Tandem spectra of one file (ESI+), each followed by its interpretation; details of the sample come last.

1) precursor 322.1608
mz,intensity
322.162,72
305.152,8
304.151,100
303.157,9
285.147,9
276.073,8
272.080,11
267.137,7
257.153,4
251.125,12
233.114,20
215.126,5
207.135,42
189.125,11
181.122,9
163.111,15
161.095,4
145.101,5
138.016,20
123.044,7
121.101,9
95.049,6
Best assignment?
Likely formula C15H25NO5 ([M+Na]+, ion C15H25NNaO5+). A better scan would help confirm this. Confidence 0.76. RT = 3.9 min.
Annotated peaks: 95.049 C6H7O+; 121.101 C9H13+; 123.044 C7H7O2+; 138.016 C4H5NNaO3+; 145.101 C11H13+; 161.095 C11H13O+; 163.111 C11H15O+; 181.122 C11H17O2+; 189.125 C11H18NaO+; 207.135 C11H20NaO2+; 215.126 C11H19O4+; 233.114 C12H18NaO3+; 251.125 C12H20NaO4+; 304.151 C15H23NNaO4+; 322.162 precursor

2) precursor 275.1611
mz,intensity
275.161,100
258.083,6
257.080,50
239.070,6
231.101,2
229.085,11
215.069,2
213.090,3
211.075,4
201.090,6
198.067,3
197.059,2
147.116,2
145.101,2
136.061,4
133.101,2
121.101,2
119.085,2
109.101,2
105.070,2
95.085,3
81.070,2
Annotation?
Composition C15H24NaO3+; not identified further. This ion alone may not settle the call. RT = 4.0 min

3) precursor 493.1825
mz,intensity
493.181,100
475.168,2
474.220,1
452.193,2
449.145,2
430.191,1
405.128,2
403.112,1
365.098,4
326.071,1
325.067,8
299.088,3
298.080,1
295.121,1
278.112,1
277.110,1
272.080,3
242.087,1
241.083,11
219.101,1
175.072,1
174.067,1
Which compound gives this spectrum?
Likely formula C26H30O8 ([M+Na]+, ion C26H30NaO8+). This ion alone may not settle the call. Confidence 0.83. RT = 4.0 min.
Annotated peaks: 174.067 C11H10O2+•; 175.072 C9H12NaO2+; 219.101 C13H15O3+; 241.083 C13H14NaO3+; 272.080 C17H13NaO2+•; 299.088 C15H16NaO5+; 325.067 C16H14NaO6+; 365.098 C19H18NaO6+; 493.181 precursor

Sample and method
Source: Alternaria
Acquired on: Q Exactive
Study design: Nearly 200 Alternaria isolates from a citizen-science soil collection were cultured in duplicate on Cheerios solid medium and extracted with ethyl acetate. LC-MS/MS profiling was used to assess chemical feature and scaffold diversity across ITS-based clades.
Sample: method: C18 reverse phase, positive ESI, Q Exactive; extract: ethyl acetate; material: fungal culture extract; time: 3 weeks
Title: Chemical and Genetic Fungal Diversity
Repository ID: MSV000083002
